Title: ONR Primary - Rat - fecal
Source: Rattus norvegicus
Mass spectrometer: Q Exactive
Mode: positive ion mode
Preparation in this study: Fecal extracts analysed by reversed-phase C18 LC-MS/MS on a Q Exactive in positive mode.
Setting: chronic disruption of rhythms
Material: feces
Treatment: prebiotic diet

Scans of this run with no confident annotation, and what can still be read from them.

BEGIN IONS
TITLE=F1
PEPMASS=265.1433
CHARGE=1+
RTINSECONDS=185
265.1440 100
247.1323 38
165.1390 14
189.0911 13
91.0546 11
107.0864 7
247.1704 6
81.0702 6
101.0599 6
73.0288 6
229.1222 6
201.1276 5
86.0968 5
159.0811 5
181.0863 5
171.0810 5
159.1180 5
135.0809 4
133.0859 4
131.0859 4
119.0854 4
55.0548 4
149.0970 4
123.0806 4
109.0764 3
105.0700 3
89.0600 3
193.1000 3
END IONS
Neutral losses: H2O to 247.1323, 2 H2O to 229.1222, CH2O2 + H2O to 201.1276. Low-mass fragments fit 135.0809 C9H11O+, 133.0859 C6H13O3+, 131.0859 C10H11+, 123.0806 C8H11O+, 119.0854 C9H11+, 109.0764 C6H9N2+, 105.0700 C8H9+, 101.0599 C5H9O2+, 91.0546 C7H7+, 89.0600 C4H9O2+, 86.0968 C5H12N+, 81.0702 C6H9+, 73.0288 C3H5O2+, 55.0548 C4H7+. Possible markers: 91.0546 (benzyl or tropylium). No formula scored well. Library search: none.

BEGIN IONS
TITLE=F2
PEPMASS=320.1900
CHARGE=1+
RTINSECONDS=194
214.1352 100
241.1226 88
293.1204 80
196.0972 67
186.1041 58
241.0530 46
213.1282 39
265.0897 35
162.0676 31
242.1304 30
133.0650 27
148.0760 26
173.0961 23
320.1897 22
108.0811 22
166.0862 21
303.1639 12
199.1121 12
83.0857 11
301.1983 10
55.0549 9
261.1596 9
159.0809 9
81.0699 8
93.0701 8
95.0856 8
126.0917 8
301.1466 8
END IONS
Neutral losses: NH3 to 303.1639. Low-mass fragments fit 126.0917 C7H12NO+, 108.0811 C7H10N+, 95.0856 C7H11+, 93.0701 C7H9+, 83.0857 C6H11+, 81.0699 C6H9+, 55.0549 C4H7+. No formula scored well. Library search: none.

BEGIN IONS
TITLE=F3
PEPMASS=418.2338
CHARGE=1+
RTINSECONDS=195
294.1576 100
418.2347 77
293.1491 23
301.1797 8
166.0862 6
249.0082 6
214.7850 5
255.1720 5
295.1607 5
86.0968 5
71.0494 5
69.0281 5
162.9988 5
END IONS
Ranked ion formulas (unconfirmed): C22H32N3O5+ (64% of fragment height). Top candidate: [M+H]+ of C22H31N3O5. Assuming C22H32N3O5+: assigned ions: 301.1797 C19H25O3+, 293.1491 C15H21N2O4+, 166.0862 C9H12NO2+, 86.0968 C5H12N+, 71.0494 C4H7O+. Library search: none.

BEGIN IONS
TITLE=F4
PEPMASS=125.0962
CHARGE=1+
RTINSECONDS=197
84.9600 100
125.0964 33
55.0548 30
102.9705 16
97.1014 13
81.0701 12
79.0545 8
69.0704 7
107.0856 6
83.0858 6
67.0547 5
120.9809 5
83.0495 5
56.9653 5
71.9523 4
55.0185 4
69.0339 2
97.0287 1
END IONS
C8H13O+; most likely C8H12O as [M+H]+. No structure assigned. Much of the strong signal is not assigned to this ion.

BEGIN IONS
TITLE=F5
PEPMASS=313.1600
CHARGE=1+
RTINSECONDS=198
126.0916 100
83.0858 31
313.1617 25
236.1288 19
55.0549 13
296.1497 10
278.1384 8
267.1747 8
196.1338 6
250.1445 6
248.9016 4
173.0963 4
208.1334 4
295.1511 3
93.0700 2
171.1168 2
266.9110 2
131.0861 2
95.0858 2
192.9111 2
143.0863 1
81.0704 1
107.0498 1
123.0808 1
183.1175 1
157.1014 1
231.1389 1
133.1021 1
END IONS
Low-mass fragments fit 126.0916 C7H12NO+, 83.0858 C6H11+, 55.0549 C4H7+. Ranked ion formulas (unconfirmed): C11H25N2O8+ (48% of fragment height). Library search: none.

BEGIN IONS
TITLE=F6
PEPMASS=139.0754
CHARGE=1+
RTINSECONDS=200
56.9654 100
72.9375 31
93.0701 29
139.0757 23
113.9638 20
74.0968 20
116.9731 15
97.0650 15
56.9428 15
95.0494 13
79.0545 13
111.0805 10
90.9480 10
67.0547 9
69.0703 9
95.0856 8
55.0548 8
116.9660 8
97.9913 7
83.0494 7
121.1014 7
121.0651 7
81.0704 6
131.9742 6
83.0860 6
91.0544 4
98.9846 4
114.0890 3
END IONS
Composition C8H11O2+; not identified further. Much of the strong signal is not assigned to this ion.

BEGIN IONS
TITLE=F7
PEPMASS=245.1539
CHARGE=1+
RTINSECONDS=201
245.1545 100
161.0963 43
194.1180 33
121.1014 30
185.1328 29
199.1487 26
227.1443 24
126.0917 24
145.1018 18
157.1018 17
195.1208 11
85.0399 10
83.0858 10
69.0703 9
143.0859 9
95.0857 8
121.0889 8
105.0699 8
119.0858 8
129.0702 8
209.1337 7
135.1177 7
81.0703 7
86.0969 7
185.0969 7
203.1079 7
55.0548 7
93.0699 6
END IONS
Neutral losses: H2O to 227.1443, 2 H2O to 209.1337, CH2O2 to 199.1487, C2H4O2 to 185.1328. Low-mass fragments fit 157.1018 C12H13+, 145.1018 C11H13+, 143.0859 C11H11+, 129.0702 C10H9+, 121.1014 C9H13+, 119.0858 C9H11+, 105.0699 C8H9+, 95.0857 C7H11+, 93.0699 C7H9+, 86.0969 C5H12N+, 83.0858 C6H11+, 81.0703 C6H9+, 69.0703 C5H9+, 55.0548 C4H7+. Possible markers: 86.0969 (leucine or isoleucine immonium). No formula scored well. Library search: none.

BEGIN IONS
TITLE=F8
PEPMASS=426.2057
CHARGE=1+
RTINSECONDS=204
180.1023 100 C10H14NO2+
119.0859 8 C9H11+
157.1010 7 C12H13+
360.0305 6
278.8337 6
181.2171 6
219.1215 5
152.8279 5
72.0813 5 C4H10N+
69.0704 5 C5H9+
66.0910 4
64.9278 4
END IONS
Best ion formula, uncertain: C20H32N3O5S+.
